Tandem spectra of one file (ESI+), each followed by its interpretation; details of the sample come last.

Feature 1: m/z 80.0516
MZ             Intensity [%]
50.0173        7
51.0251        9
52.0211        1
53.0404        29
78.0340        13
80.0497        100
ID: Neutral losses: HCN to 53.0404. Ion formula C5H6N+; adduct and structure open. tR 634 s.

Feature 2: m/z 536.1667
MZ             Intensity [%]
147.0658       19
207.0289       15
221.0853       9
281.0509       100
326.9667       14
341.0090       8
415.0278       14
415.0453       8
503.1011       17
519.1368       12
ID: Likely siloxane background ion. Estimated probability 0.95. tR 620 s.

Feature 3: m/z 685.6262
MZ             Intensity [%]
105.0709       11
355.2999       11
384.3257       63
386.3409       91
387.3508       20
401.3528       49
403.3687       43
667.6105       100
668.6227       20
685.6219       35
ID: Fragments: 667.6105 C44H79N2O2+, 386.3409 C26H44NO+. C44H81N2O3+; most likely C44H80N2O3 as [M+H]+. No structure assigned. Likely class: Fatty Acyls. Estimated probability 0.88. tR 626 s.
Ranked candidates for C44H80N2O3 [M+H]+: CCCCCCCCCCCCCCCCCC(=O)NCc1cccc(CNC(=O)CCCCCCCCCCC(O)CCCCCC)c1 (23%); CCCCCCCCCCCCCCCCCC(=O)NCc1cccc(CNC(=O)CCCCCCCCCCCCCCCCCO)c1 (in silico) (3%); something else (74%)

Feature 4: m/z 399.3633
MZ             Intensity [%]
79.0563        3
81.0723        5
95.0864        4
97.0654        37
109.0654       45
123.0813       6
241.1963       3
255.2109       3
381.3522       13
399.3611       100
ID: Neutral losses: H2O to 381.3522. Fragment formulas: 381.3522 C28H45+, 109.0654 C7H9O+, 97.0654 C6H9O+. [M+H]+ of C28H46O; best candidate, uncertain: campest-4-en-3-one, CC(C)C(C)CCC(C)C1CCC2C3CCC4=CC(=O)CCC4(C)C3CCC12C. Likely class: Steroids and steroid derivatives. Estimated probability 0.69. tR 638 s.
Ranked candidates for C28H46O [M+H]+: campest-4-en-3-one, CC(C)C(C)CCC(C)C1CCC2C3CCC4=CC(=O)CCC4(C)C3CCC12C (69%); CCC(C)CCCC(C)C1CCC2C3CCC4=CC(=O)CCC4(C)C3CCC12C (3%); something else (28%)

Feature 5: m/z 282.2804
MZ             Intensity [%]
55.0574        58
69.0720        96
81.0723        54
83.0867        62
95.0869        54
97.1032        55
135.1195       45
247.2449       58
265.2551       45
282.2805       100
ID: Neutral losses: NH3 to 265.2551, H2O + NH3 to 247.2449. Main product ions: 265.2551 C18H33O+, 247.2449 C18H31+, 95.0869 C7H11+, 83.0867 C6H11+. Ion formula C18H36NO+; adduct and structure open. May be an in-source fragment. tR 618 s.

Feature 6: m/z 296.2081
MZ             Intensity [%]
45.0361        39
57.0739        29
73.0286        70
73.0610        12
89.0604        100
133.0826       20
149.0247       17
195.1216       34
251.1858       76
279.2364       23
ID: Neutral losses: CH3NO to 251.1858. Main product ions: 251.1858 C12H27O5+, 195.1216 C8H19O5+, 89.0604 C4H9O2+, 73.0286 C3H5O2+. C13H30NO6+; most likely C13H26O6 as [M+NH4]+. No structure assigned. Estimated probability 0.90. tR 633 s.
Ranked candidates for C13H26O6 [M+NH4]+: CCCCOCCOCCOCCOCCOC=O (in silico) (22%); something else (78%)

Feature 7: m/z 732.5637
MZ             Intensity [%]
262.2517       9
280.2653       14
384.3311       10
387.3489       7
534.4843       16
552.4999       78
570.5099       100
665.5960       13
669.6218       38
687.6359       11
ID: Neutral losses: C6H10O5 to 570.5099, C6H12O6 to 552.4999. Fragments: 570.5099 C34H68NO5+, 552.4999 C34H66NO4+. A weak lead: HexCer 34:1;O4, C40H77NO10, [M+H]+. Estimated probability 0.51. tR 625 s.

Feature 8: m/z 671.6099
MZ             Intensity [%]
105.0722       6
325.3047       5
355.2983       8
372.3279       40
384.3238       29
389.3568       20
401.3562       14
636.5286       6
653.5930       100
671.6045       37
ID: Candidate ion formulas, none certain: C43H79N2O3+ (score 0.72, explains 70%). Top candidate: [M+H]+ of C43H78N2O3. Assuming C43H79N2O3+: peaks explained: 653.5930 C43H77N2O2+, 384.3238 C26H42NO+, 372.3279 C25H42NO+. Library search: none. tR 616 s.

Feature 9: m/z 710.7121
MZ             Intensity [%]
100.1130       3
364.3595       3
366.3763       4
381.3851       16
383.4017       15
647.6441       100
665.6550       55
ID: Neutral losses: C2H7N to 665.6550. Candidate ion formulas, none certain: C49H92NO+ (score 0.19, explains 72%). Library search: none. tR 628 s.

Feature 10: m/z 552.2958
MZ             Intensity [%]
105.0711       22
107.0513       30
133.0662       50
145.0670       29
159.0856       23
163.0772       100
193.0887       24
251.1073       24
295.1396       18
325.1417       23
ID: Fragments: 251.1073 C17H15O2+, 163.0772 C10H11O2+, 133.0662 C9H9O+. Best ion formula, uncertain: C32H42NO7+. Estimated probability 0.80. tR 633 s.

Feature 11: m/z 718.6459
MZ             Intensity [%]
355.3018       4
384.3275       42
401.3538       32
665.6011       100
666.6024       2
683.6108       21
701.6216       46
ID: Neutral losses: NH3 to 701.6216, H2O + NH3 to 683.6108. C44H84N3O4+; most likely C44H80N2O4 as [M+NH4]+. No structure assigned. Estimated probability 0.72. tR 633 s.
Ranked candidates for C44H80N2O4 [M+NH4]+: CCCCCCC(O)CCCCCCCCCCC(=O)NCc1cccc(CNC(=O)CCCCCCCCCCC(O)CCCCCC)c1 (30%); CCCCCCC(O)CCCCCCCCCCC(=O)NCc1ccc(CNC(=O)CCCCCCCCCCC(O)CCCCCC)cc1 (8%); something else (62%)

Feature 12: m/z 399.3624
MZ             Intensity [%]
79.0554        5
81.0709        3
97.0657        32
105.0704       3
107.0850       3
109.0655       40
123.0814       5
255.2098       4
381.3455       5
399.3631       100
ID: Peaks explained: 109.0655 C7H9O+, 97.0657 C6H9O+, 79.0554 C6H7+. [M+H]+ of C28H46O; best candidate, uncertain: campest-4-en-3-one, CC(C)C(C)CCC(C)C1CCC2C3CCC4=CC(=O)CCC4(C)C3CCC12C. Likely class: Steroids and steroid derivatives. Estimated probability 0.69. tR 635 s.
Ranked candidates for C28H46O [M+H]+: campest-4-en-3-one, CC(C)C(C)CCC(C)C1CCC2C3CCC4=CC(=O)CCC4(C)C3CCC12C (69%); CCC(C)CCCC(C)C1CCC2C3CCC4=CC(=O)CCC4(C)C3CCC12C (3%); something else (28%)

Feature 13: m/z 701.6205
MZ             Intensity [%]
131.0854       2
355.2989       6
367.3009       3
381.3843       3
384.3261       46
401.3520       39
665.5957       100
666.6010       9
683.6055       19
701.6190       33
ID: Neutral losses: H2O to 683.6055, 2 H2O to 665.5957. Peaks explained: 683.6055 C44H79N2O3+, 665.5957 C44H77N2O2+, 401.3520 C26H45N2O+, 384.3261 C26H42NO+. [M+H]+ of C44H80N2O4; a weak lead is CCCCCCC(O)CCCCCCCCCCC(=O)NCc1cccc(CNC(=O)CCCCCCCCCCC(O)CCCCCC)c1 or something close to it. Likely class: Fatty Acyls. Estimated probability 0.55. tR 618 s.
Ranked candidates for C44H80N2O4 [M+H]+: CCCCCCC(O)CCCCCCCCCCC(=O)NCc1cccc(CNC(=O)CCCCCCCCCCC(O)CCCCCC)c1 (55%); CCCCCCC(O)CCCCCCCCCCC(=O)NCc1ccc(CNC(=O)CCCCCCCCCCC(O)CCCCCC)cc1 (5%); something else (40%)

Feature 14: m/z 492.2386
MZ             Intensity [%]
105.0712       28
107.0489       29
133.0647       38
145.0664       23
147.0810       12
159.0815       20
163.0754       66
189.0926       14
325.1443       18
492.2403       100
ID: C29H34NO6+; most likely C29H30O6 as [M+NH4]+. No structure assigned. Estimated probability 0.94. tR 638 s.
Ranked candidates for C29H30O6 [M+NH4]+: c1ccc(OCC2CO2)c(Cc2cccc(Cc3ccccc3OCC3CO3)c2OCC2CO2)c1 (9%); CC(c1ccc(OCC2CO2)cc1)(c1ccc(OCC2CO2)cc1)c1ccc(OCC2CO2)cc1 (6%); c1cc(OCC2CO2)ccc1Cc1ccc(Cc2ccc(OCC3CO3)cc2)c(OCC2CO2)c1 (4%); something else (81%)

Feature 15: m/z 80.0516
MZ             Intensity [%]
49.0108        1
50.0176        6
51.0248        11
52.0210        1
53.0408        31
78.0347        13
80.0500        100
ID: Neutral losses: HCN to 53.0408. Ion formula C5H6N+; adduct and structure open. tR 618 s.

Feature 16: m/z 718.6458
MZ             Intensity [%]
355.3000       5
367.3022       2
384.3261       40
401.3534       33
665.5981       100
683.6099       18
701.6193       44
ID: Neutral losses: NH3 to 701.6193, H2O + NH3 to 683.6099. Main product ions: 701.6193 C44H81N2O4+, 683.6099 C44H79N2O3+, 665.5981 C44H77N2O2+, 401.3534 C26H45N2O+, 355.3000 C25H39O+. C44H84N3O4+; most likely C44H80N2O4 as [M+NH4]+. No structure assigned. Estimated probability 0.72. tR 634 s.
Ranked candidates for C44H80N2O4 [M+NH4]+: CCCCCCC(O)CCCCCCCCCCC(=O)NCc1cccc(CNC(=O)CCCCCCCCCCC(O)CCCCCC)c1 (30%); CCCCCCC(O)CCCCCCCCCCC(=O)NCc1ccc(CNC(=O)CCCCCCCCCCC(O)CCCCCC)cc1 (8%); something else (62%)

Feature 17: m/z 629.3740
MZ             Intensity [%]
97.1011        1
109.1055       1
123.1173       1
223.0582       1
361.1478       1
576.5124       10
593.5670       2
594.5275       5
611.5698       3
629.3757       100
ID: Best ion formula, uncertain: C38H55NaO4P+. This ion alone may not settle the call. tR 621 s.

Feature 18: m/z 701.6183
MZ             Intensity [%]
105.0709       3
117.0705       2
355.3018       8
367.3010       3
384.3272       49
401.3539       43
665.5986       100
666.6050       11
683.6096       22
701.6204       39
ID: Neutral losses: H2O to 683.6096, 2 H2O to 665.5986. Fragment formulas: 665.5986 C44H77N2O2+, 384.3272 C26H42NO+. [M+H]+ of C44H80N2O4; a weak lead is CCCCCCC(O)CCCCCCCCCCC(=O)NCc1cccc(CNC(=O)CCCCCCCCCCC(O)CCCCCC)c1 or something close to it. Likely class: Fatty Acyls. Estimated probability 0.55. tR 637 s.
Ranked candidates for C44H80N2O4 [M+H]+: CCCCCCC(O)CCCCCCCCCCC(=O)NCc1cccc(CNC(=O)CCCCCCCCCCC(O)CCCCCC)c1 (55%); CCCCCCC(O)CCCCCCCCCCC(=O)NCc1ccc(CNC(=O)CCCCCCCCCCC(O)CCCCCC)cc1 (5%); something else (40%)

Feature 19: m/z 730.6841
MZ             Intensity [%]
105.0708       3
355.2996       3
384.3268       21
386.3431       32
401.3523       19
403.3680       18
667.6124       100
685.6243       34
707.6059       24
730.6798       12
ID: Neutral losses: C2H7N to 685.6243. Candidate ion formulas, none certain: C46H88N3O3+ (score 0.18, explains 87%). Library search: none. tR 627 s.

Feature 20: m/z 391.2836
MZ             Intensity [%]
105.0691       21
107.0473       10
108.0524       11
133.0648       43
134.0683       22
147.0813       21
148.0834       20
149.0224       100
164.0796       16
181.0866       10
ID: Fragment formulas: 181.0866 C10H13O3+, 149.0224 C8H5O3+, 147.0813 C10H11O+, 133.0648 C9H9O+, 105.0691 C8H9+. C24H39O4+; most likely C24H38O4 as [M+H]+. No structure assigned. Likely class: Benzene and substituted derivatives. Estimated probability 0.86. tR 636 s.

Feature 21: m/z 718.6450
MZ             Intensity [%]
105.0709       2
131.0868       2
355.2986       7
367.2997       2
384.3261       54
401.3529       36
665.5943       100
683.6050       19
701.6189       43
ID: Neutral losses: NH3 to 701.6189, H2O + NH3 to 683.6050. Peaks explained: 701.6189 C44H81N2O4+, 665.5943 C44H77N2O2+. C44H84N3O4+; most likely C44H80N2O4 as [M+NH4]+. No structure assigned. Estimated probability 0.72. tR 637 s.
Ranked candidates for C44H80N2O4 [M+NH4]+: CCCCCCC(O)CCCCCCCCCCC(=O)NCc1cccc(CNC(=O)CCCCCCCCCCC(O)CCCCCC)c1 (30%); CCCCCCC(O)CCCCCCCCCCC(=O)NCc1ccc(CNC(=O)CCCCCCCCCCC(O)CCCCCC)cc1 (8%); something else (62%)

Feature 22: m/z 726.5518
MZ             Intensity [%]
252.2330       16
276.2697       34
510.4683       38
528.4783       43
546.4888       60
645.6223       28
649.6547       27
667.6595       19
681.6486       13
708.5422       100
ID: Neutral losses: H2O to 708.5422, C6H12O6 to 546.4888. Main product ions: 708.5422 C41H74NO8+, 546.4888 C35H64NO3+, 528.4783 C35H62NO2+, 276.2697 C19H34N+, 252.2330 C16H30NO+. C41H76NO9+; most likely C41H75NO9 as [M+H]+. No structure assigned. Estimated probability 0.99. tR 631 s.

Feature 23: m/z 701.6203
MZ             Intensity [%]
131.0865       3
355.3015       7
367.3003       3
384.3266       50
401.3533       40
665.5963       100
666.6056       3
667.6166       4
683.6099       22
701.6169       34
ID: Neutral losses: H2O to 683.6099, 2 H2O to 665.5963. Assigned ions: 665.5963 C44H77N2O2+, 401.3533 C26H45N2O+, 384.3266 C26H42NO+. [M+H]+ of C44H80N2O4; a weak lead is CCCCCCC(O)CCCCCCCCCCC(=O)NCc1cccc(CNC(=O)CCCCCCCCCCC(O)CCCCCC)c1 or something close to it. Likely class: Fatty Acyls. Estimated probability 0.55. tR 634 s.
Ranked candidates for C44H80N2O4 [M+H]+: CCCCCCC(O)CCCCCCCCCCC(=O)NCc1cccc(CNC(=O)CCCCCCCCCCC(O)CCCCCC)c1 (55%); CCCCCCC(O)CCCCCCCCCCC(=O)NCc1ccc(CNC(=O)CCCCCCCCCCC(O)CCCCCC)cc1 (5%); something else (40%)

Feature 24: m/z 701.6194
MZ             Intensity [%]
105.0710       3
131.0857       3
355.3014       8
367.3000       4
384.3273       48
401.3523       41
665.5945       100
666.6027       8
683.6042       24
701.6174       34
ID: Neutral losses: 2 H2O to 665.5945. Peaks explained: 683.6042 C44H79N2O3+, 665.5945 C44H77N2O2+, 401.3523 C26H45N2O+, 384.3273 C26H42NO+, 355.3014 C25H39O+. [M+H]+ of C44H80N2O4; a weak lead is CCCCCCC(O)CCCCCCCCCCC(=O)NCc1cccc(CNC(=O)CCCCCCCCCCC(O)CCCCCC)c1 or something close to it. Likely class: Fatty Acyls. Estimated probability 0.55. tR 638 s.
Ranked candidates for C44H80N2O4 [M+H]+: CCCCCCC(O)CCCCCCCCCCC(=O)NCc1cccc(CNC(=O)CCCCCCCCCCC(O)CCCCCC)c1 (55%); CCCCCCC(O)CCCCCCCCCCC(=O)NCc1ccc(CNC(=O)CCCCCCCCCCC(O)CCCCCC)cc1 (5%); something else (40%)

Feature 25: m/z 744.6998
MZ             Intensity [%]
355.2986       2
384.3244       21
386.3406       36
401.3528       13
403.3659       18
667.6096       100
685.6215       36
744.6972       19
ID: Neutral losses: C3H9N to 685.6215. Candidate ion formulas, none certain: C47H90N3O3+ (score 0.08, explains 100%). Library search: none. tR 627 s.

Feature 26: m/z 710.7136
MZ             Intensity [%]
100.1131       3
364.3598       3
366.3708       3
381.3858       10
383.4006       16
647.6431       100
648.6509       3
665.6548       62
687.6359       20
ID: Neutral losses: C2H7N to 665.6548. Candidate ion formulas, none certain: C44H92N3O3+ (score 0.37, explains 84%). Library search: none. tR 629 s.

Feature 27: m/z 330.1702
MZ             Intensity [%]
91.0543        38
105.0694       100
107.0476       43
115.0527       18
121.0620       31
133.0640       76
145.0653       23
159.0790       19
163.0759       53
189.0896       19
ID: Fragment formulas: 163.0759 C10H11O2+, 133.0640 C9H9O+, 105.0694 C8H9+. [M+NH4]+ of C19H20O4; a weak lead is c1cc(OCC2CO2)ccc1Cc1ccc(OCC2CO2)cc1 or something close to it. Likely class: Benzene and substituted derivatives. Estimated probability 0.56. tR 637 s.
Ranked candidates for C19H20O4 [M+NH4]+: c1cc(OCC2CO2)ccc1Cc1ccc(OCC2CO2)cc1 (30%); c1ccc(OCC2CO2)c(Cc2ccccc2OCC2CO2)c1 (12%); c1ccc(OCC2CO2)c(Cc2ccc(OCC3CO3)cc2)c1 (7%); something else (51%)

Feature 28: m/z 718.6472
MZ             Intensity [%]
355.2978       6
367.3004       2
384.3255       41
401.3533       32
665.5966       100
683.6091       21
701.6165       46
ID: Neutral losses: NH3 to 701.6165, H2O + NH3 to 683.6091. Fragments: 701.6165 C44H81N2O4+, 683.6091 C44H79N2O3+, 665.5966 C44H77N2O2+, 401.3533 C26H45N2O+. C44H84N3O4+; most likely C44H80N2O4 as [M+NH4]+. No structure assigned. Estimated probability 0.72. tR 618 s.
Ranked candidates for C44H80N2O4 [M+NH4]+: CCCCCCC(O)CCCCCCCCCCC(=O)NCc1cccc(CNC(=O)CCCCCCCCCCC(O)CCCCCC)c1 (30%); CCCCCCC(O)CCCCCCCCCCC(=O)NCc1ccc(CNC(=O)CCCCCCCCCCC(O)CCCCCC)cc1 (8%); something else (62%)

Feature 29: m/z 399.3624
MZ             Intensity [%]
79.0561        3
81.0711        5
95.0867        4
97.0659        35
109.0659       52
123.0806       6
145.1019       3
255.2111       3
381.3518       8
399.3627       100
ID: Neutral losses: H2O to 381.3518. Fragment formulas: 381.3518 C28H45+, 123.0806 C8H11O+, 109.0659 C7H9O+, 97.0659 C6H9O+. [M+H]+ of C28H46O; best candidate, uncertain: campest-4-en-3-one, CC(C)C(C)CCC(C)C1CCC2C3CCC4=CC(=O)CCC4(C)C3CCC12C. Likely class: Steroids and steroid derivatives. Estimated probability 0.69. tR 635 s.
Ranked candidates for C28H46O [M+H]+: campest-4-en-3-one, CC(C)C(C)CCC(C)C1CCC2C3CCC4=CC(=O)CCC4(C)C3CCC12C (69%); CCC(C)CCCC(C)C1CCC2C3CCC4=CC(=O)CCC4(C)C3CCC12C (3%); something else (28%)

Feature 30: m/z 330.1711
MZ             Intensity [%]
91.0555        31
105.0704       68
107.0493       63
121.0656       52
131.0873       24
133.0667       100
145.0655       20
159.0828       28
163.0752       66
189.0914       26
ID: Assigned ions: 163.0752 C10H11O2+, 105.0704 C8H9+. Ion formula C19H24NO4+; adduct and structure open. Likely class: Benzene and substituted derivatives. Estimated probability 1.00. tR 618 s.

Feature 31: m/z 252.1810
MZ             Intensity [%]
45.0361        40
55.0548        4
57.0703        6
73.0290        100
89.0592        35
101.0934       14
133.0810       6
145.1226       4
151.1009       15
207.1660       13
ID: Fragment formulas: 89.0592 C4H9O2+, 73.0290 C3H5O2+, 57.0703 C4H9+, 55.0548 C4H7+. [M+NH4]+ of C11H22O5; best candidate, uncertain: 2-[2-(2-butoxyethoxy)ethoxy]ethyl formate, CCCCOCCOCCOCCOC=O. Likely class: Carboxylic acids and derivatives. Estimated probability 0.60. tR 619 s.
Ranked candidates for C11H22O5 [M+NH4]+: 2-[2-(2-butoxyethoxy)ethoxy]ethyl formate, CCCCOCCOCCOCCOC=O (60%); something else (40%)

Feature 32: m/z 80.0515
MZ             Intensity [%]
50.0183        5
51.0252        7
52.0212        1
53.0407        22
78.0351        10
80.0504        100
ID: Neutral losses: HCN to 53.0407. Ion formula C5H6N+; adduct and structure open. tR 635 s.

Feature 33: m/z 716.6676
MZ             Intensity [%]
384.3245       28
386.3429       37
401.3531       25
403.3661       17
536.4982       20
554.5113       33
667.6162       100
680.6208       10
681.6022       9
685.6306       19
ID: Neutral losses: CH5N to 685.6306. Candidate ion formulas, none certain: C45H86N3O3+ (score 0.42, explains 75%). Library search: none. tR 626 s.

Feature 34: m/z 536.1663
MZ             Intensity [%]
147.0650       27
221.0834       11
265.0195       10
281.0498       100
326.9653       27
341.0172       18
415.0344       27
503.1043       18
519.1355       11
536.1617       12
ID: Likely siloxane background ion. Estimated probability 0.95. tR 627 s.

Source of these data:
Source given for the study: unidentified soil organisms
Instrument: TripleTOF 5600
Study design: Untargeted metabolomics of soil samples was used to study how soil metabolites change under different nitrogen deposition conditions.
Method: positive mode, TripleTOF 5600
Material: soil
Title: Nitrogen deposition soil samples
Accession: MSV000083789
